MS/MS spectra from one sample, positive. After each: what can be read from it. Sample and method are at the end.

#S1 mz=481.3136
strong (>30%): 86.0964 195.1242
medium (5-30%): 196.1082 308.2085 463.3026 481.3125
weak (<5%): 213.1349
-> Ion C23H41N6O5+, likely [M+H]+ of C23H40N6O5; structure open. Another ion of the same compound would help confirm this. Estimated probability 0.87. Observed at 4.9 min.
Peaks:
  m/z 86.0964 C5H12N+
  m/z 195.1242 C9H15N4O+
  m/z 196.1082 C9H14N3O2+
  m/z 213.1349 C9H17N4O2+
  m/z 308.2085 C15H26N5O2+ loss of C8H15NO3
  m/z 463.3026 C23H39N6O4+ loss of H2O
  m/z 481.3125 C23H41N6O5+ precursor

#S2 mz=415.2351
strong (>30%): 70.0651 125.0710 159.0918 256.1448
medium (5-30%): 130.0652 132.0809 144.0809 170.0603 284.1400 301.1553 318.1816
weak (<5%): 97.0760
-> Tentatively CCC(C)C(NC(=O)C(Cc1c[nH]c2ccccc12)NC(=O)C1CCCN1)C(=O)O or a related isomer (C22H30N4O4, [M+H]+). Class: Carboxylic acids and derivatives. Estimated probability 0.52. Observed at 4.9 min.
Chance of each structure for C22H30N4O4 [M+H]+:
  CCC(C)C(NC(=O)C(Cc1c[nH]c2ccccc12)NC(=O)C1CCCN1)C(=O)O, p=24%
  CC(C)CC(NC(=O)C(Cc1c[nH]c2ccccc12)NC(=O)C1CCCN1)C(=O)O, p=12%
  none of these, p=64%
Peaks:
  m/z 70.0651 C4H8N+
  m/z 97.0760 C5H9N2+
  m/z 125.0710 C6H9N2O+
  m/z 130.0652 C9H8N+
  m/z 132.0809 C9H10N+
  m/z 144.0809 C10H10N+
  m/z 159.0918 C10H11N2+
  m/z 170.0603 C11H8NO+
  m/z 256.1448 C15H18N3O+ loss of C7H13NO3
  m/z 284.1400 C16H18N3O2+ loss of C6H13NO2
  m/z 301.1553 C17H21N2O3+ loss of C5H10N2O
  m/z 318.1816 C17H24N3O3+ loss of C5H7NO

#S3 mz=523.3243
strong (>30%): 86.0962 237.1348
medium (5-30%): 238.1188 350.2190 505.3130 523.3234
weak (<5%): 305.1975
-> Ion formula probably C25H43N6O6+. Estimated probability 0.51. Observed at 4.9 min.
Peaks:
  m/z 86.0962 C5H12N+
  m/z 237.1348 C11H17N4O2+
  m/z 238.1188 C11H16N3O3+
  m/z 305.1975 C16H25N4O2+
  m/z 350.2190 C17H28N5O3+ loss of C8H15NO3
  m/z 505.3130 C25H41N6O5+ loss of H2O
  m/z 523.3234 C25H43N6O6+ precursor

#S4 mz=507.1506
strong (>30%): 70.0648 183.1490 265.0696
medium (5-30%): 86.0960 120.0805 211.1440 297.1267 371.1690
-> [2M+Na]+ of C12H10N4O2, probably lumichrome, Cc1cc2nc3[nH]c(=O)[nH]c(=O)c3nc2cc1C. Another ion of the same compound would help confirm this. Estimated probability 0.88. Observed at 4.9 min.
Peaks:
  m/z 70.0648 C4H8N+
  m/z 120.0805 C8H10N+
  m/z 265.0696 C12H10N4NaO2+

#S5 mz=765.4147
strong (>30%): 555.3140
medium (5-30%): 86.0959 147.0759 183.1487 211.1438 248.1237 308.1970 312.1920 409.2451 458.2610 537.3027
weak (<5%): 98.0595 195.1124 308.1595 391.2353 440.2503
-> Small ions: 147.0759 C5H11N2O3+, 86.0959 C5H12N+. Observed at 4.9 min.

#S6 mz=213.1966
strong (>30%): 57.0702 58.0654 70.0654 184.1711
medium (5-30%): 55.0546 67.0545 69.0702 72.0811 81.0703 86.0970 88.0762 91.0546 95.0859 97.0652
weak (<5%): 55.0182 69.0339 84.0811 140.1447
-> Ion C12H25N2O+, likely [M+H]+ of C12H24N2O; structure open. Estimated probability 0.86. Observed at 4.9 min.
Peaks:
  m/z 55.0182 C3H3O+ loss of C9H22N2
  m/z 55.0546 C4H7+ loss of C8H18N2O
  m/z 57.0702 C4H9+ loss of C8H16N2O
  m/z 58.0654 C3H8N+ loss of C9H17NO
  m/z 67.0545 C5H7+ loss of C7H18N2O
  m/z 69.0339 C4H5O+ loss of C8H20N2
  m/z 69.0702 C5H9+ loss of C7H16N2O
  m/z 70.0654 C4H8N+ loss of C8H17NO
  m/z 72.0811 C4H10N+ loss of C8H15NO
  m/z 81.0703 C6H9+ loss of C6H16N2O
  m/z 84.0811 C5H10N+ loss of C7H15NO
  m/z 86.0970 C5H12N+ loss of C7H13NO
  m/z 88.0762 C4H10NO+ loss of C8H15N
  m/z 91.0546 C7H7+ loss of C5H18N2O
  m/z 95.0859 C7H11+ loss of C5H14N2O
  m/z 97.0652 C6H9O+ loss of C6H16N2

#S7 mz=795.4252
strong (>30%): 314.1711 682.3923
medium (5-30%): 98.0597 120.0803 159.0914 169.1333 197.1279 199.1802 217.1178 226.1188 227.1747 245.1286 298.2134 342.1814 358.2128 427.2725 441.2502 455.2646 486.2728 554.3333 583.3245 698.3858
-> Ion formula probably C36H59N8O12+. This scan alone may not settle the call. Estimated probability 0.72. Observed at 5.0 min.
Peaks:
  m/z 98.0597 C5H8NO+
  m/z 120.0803 C8H10N+
  m/z 159.0914 C10H11N2+
  m/z 169.1333 C9H17N2O+
  m/z 197.1279 C10H17N2O2+
  m/z 199.1802 C11H23N2O+
  m/z 217.1178 C9H17N2O4+
  m/z 226.1188 C10H16N3O3+
  m/z 227.1747 C12H23N2O2+
  m/z 245.1286 C14H17N2O2+
  m/z 298.2134 C15H28N3O3+
  m/z 342.1814 C19H24N3O3+
  m/z 358.2128 C20H28N3O3+

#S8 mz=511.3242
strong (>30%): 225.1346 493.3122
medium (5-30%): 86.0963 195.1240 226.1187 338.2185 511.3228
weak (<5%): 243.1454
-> Ion formula probably C24H43N6O6+. Estimated probability 0.84. Observed at 5.0 min.
Peaks:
  m/z 86.0963 C5H12N+
  m/z 195.1240 C9H15N4O+
  m/z 225.1346 C10H17N4O2+
  m/z 226.1187 C10H16N3O3+
  m/z 243.1454 C10H19N4O3+
  m/z 338.2185 C16H28N5O3+ loss of C8H15NO3
  m/z 493.3122 C24H41N6O5+ loss of H2O
  m/z 511.3228 C24H43N6O6+ precursor

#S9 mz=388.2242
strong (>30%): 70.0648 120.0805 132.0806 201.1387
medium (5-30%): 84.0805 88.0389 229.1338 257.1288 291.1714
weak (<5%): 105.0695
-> Ion formula probably C21H30N3O4+. Estimated probability 0.77. Observed at 5.0 min.
Peaks:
  m/z 70.0648 C4H8N+
  m/z 84.0805 C5H10N+
  m/z 88.0389 C3H6NO2+
  m/z 105.0695 C8H9+
  m/z 120.0805 C8H10N+
  m/z 132.0806 C9H10N+
  m/z 201.1387 C13H17N2+ loss of C8H13NO4
  m/z 229.1338 C14H17N2O+ loss of C7H13NO3
  m/z 257.1288 C15H17N2O2+ loss of C6H13NO2
  m/z 291.1714 C16H23N2O3+ loss of C5H7NO

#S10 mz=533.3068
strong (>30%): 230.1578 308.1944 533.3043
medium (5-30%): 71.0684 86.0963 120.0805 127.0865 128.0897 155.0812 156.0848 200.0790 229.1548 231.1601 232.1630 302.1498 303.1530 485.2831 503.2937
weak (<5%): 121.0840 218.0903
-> Ion formula probably C24H42N6NaO6+. Another ion of the same compound would help confirm this. Estimated probability 0.83. Observed at 5.0 min.
Peaks:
  m/z 86.0963 C5H12N+
  m/z 120.0805 C8H10N+
  m/z 127.0865 C6H11N2O+
  m/z 155.0812 C7H11N2O2+
  m/z 200.0790 C9H11N3NaO+
  m/z 218.0903 C9H13N3NaO2+
  m/z 229.1548 C11H21N2O3+
  m/z 230.1578 C7H21N5NaO2+
  m/z 302.1498 C16H20N3O3+
  m/z 485.2831 C23H38N6NaO4+ loss of CH4O2
  m/z 503.2937 C23H40N6NaO5+ loss of CH2O
  m/z 533.3043 C24H42N6NaO6+ precursor

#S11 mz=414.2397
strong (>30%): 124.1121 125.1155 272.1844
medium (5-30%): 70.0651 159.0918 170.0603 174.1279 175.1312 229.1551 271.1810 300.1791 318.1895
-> Small ions: 174.1279 C12H16N+, 159.0918 C10H11N2+, 124.1121 C8H14N+, 70.0651 C4H8N+. Observed at 5.0 min.

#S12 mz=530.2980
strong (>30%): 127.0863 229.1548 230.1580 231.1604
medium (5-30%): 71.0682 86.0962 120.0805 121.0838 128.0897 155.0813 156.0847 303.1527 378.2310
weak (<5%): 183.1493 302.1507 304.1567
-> Tentatively CCC(C)C(NC(=O)C1CCCN1C(=O)C(Cc1ccccc1)NC(=O)C1CCCN1C(=O)CN)C(=O)O or a related isomer (C27H39N5O6, [M+H]+). Estimated probability 0.52. Observed at 5.0 min.
Chance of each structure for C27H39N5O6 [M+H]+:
  CCC(C)C(NC(=O)C1CCCN1C(=O)C(Cc1ccccc1)NC(=O)C1CCCN1C(=O)CN)C(=O)O, p=30%
  CC(C)CC(NC(=O)C1CCCN1C(=O)C(Cc1ccccc1)NC(=O)C1CCCN1C(=O)CN)C(=O)O, p=11%
  none of these, p=59%
Peaks:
  m/z 86.0962 C5H12N+
  m/z 120.0805 C8H10N+
  m/z 127.0863 C6H11N2O+
  m/z 155.0813 C7H11N2O2+
  m/z 183.1493 C10H19N2O+
  m/z 229.1548 C11H21N2O3+
  m/z 231.1604 C13H19N4+
  m/z 302.1507 C16H20N3O3+

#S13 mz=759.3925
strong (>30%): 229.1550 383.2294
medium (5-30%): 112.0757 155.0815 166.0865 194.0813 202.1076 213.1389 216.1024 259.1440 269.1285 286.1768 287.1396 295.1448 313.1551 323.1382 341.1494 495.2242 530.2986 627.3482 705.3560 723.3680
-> Mass differences fit C5H8O4 to 627.3482. Small ions: 155.0815 C7H11N2O2+, 112.0757 C6H10NO+. Formula candidates: C36H59N2O15+ (100% of fragment height). Observed at 5.0 min.

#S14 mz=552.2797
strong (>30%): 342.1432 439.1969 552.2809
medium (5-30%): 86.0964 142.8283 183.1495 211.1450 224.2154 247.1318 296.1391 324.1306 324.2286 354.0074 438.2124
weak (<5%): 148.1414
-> Tentatively CC(C)CC(NC(=O)C1CCCN1C(=O)C(Cc1ccccc1)NC(=O)C1CCCN1C(=O)CN)C(=O)O or a related isomer (C27H39N5O6, [M+Na]+). Estimated probability 0.51. Observed at 5.0 min.
Chance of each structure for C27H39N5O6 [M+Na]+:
  CCC(C)C(NC(=O)C1CCCN1C(=O)C(Cc1ccccc1)NC(=O)C1CCCN1C(=O)CN)C(=O)O, p=30%
  CC(C)CC(NC(=O)C1CCCN1C(=O)C(Cc1ccccc1)NC(=O)C1CCCN1C(=O)CN)C(=O)O, p=19%
  none of these, p=51%
Peaks:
  m/z 86.0964 C5H12N+
  m/z 183.1495 C10H19N2O+
  m/z 296.1391 C17H18N3O2+
  m/z 342.1432 C16H21N3NaO4+
  m/z 552.2809 C27H39N5NaO6+ precursor

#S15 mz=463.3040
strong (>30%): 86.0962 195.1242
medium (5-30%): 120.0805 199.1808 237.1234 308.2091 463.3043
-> Ion formula probably C23H39N6O4+. Estimated probability 0.61. Observed at 5.0 min.
Peaks:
  m/z 86.0962 C5H12N+
  m/z 120.0805 C8H10N+
  m/z 195.1242 C9H15N4O+
  m/z 199.1808 C11H23N2O+
  m/z 237.1234 C12H17N2O3+
  m/z 308.2091 C15H26N5O2+ loss of C8H13NO2
  m/z 463.3043 C23H39N6O4+ precursor

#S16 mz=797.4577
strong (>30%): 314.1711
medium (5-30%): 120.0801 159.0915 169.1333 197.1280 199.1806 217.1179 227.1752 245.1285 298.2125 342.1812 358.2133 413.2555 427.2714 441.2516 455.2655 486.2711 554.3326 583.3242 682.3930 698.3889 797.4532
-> Small ions: 159.0915 C10H11N2+, 120.0801 C8H10N+. Observed at 5.0 min.

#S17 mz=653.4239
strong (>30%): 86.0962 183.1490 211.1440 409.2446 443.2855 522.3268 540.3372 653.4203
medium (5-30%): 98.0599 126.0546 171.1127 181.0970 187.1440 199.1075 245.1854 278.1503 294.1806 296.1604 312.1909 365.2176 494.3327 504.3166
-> Tentatively CCC(C)C(N)C(=O)N1CCCC1C(=O)NC(C(=O)N1CCCC1C(=O)NC(C(=O)NC(CC(C)C)C(=O)O)C(C)CC)C(C)O or a related isomer (C32H56N6O8, [M+H]+). Class: Polypeptides. Estimated probability 0.51. Observed at 5.1 min.
Peaks:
  m/z 86.0962 C5H12N+
  m/z 98.0599 C5H8NO+
  m/z 126.0546 C6H8NO2+
  m/z 171.1127 C8H15N2O2+
  m/z 181.0970 C9H13N2O2+
  m/z 183.1490 C10H19N2O+
  m/z 187.1440 C9H19N2O2+
  m/z 199.1075 C9H15N2O3+
  m/z 211.1440 C11H19N2O2+
  m/z 245.1854 C12H25N2O3+
  m/z 278.1503 C14H20N3O3+
  m/z 294.1806 C15H24N3O3+
  m/z 296.1604 C14H22N3O4+
  m/z 312.1909 C15H26N3O4+
  m/z 409.2446 C20H33N4O5+
  m/z 443.2855 C21H39N4O6+
  m/z 494.3327 C25H44N5O5+ loss of C7H13NO3
  m/z 504.3166 C26H42N5O5+ loss of C6H15NO3
  m/z 522.3268 C26H44N5O6+ loss of C6H13NO2
  m/z 540.3372 C26H46N5O7+ loss of C6H11NO
  m/z 653.4203 C32H57N6O8+ precursor

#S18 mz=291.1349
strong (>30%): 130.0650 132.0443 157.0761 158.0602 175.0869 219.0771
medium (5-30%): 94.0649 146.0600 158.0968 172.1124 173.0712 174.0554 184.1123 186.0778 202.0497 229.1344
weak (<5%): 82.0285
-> Small ions: 172.1124 C12H14N+, 158.0968 C11H12N+, 157.0761 C10H9N2+, 130.0650 C9H8N+, 94.0649 C6H8N+. Possible markers: 130.0650 (indole methylene). Formula candidates: C15H19N2O4+ (95% of fragment height). Observed at 5.1 min.

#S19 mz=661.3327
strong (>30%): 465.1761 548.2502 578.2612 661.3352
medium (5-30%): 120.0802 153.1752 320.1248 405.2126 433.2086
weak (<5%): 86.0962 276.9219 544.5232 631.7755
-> Ion formula probably C33H46N6NaO7+. Estimated probability 0.61. Observed at 5.1 min.
Peaks:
  m/z 86.0962 C5H12N+
  m/z 120.0802 C8H10N+
  m/z 661.3352 C33H46N6NaO7+ precursor

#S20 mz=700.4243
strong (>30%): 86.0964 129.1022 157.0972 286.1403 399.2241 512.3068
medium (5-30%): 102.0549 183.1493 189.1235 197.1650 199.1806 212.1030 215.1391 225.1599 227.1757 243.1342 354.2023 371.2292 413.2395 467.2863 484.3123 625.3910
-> Mass differences fit C2H5NO2 to 625.3910. Small ions: 157.0972 C7H13N2O2+, 129.1022 C6H13N2O+, 102.0549 C4H8NO2+, 86.0964 C5H12N+. Possible markers: 86.0964 (leucine or isoleucine immonium). Observed at 5.2 min.

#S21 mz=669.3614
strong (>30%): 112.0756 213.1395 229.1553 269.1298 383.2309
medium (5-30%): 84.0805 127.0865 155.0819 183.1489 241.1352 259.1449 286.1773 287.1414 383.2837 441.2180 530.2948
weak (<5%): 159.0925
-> Small ions: 155.0819 C7H11N2O2+, 127.0865 C6H11N2O+, 112.0756 C6H10NO+, 84.0805 C5H10N+. Observed at 5.2 min.

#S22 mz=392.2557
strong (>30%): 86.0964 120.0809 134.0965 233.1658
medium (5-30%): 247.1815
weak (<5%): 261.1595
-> Ion C21H34N3O4+, likely [M+H]+ of C21H33N3O4; structure open. This scan alone may not settle the call. Estimated probability 0.74. Observed at 5.2 min.
Peaks:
  m/z 86.0964 C5H12N+
  m/z 120.0809 C8H10N+
  m/z 134.0965 C9H12N+
  m/z 233.1658 C14H21N2O+ loss of C7H13NO3
  m/z 247.1815 C15H23N2O+ loss of C6H11NO3
  m/z 261.1595 C15H21N2O2+ loss of C6H13NO2

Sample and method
Organism: Burkholderia
Acquired on: Orbitrap ID-X
Sample metadata: medium: M20; method: Orbitrap ID-X LC-MS/MS; extract: butanol
Study: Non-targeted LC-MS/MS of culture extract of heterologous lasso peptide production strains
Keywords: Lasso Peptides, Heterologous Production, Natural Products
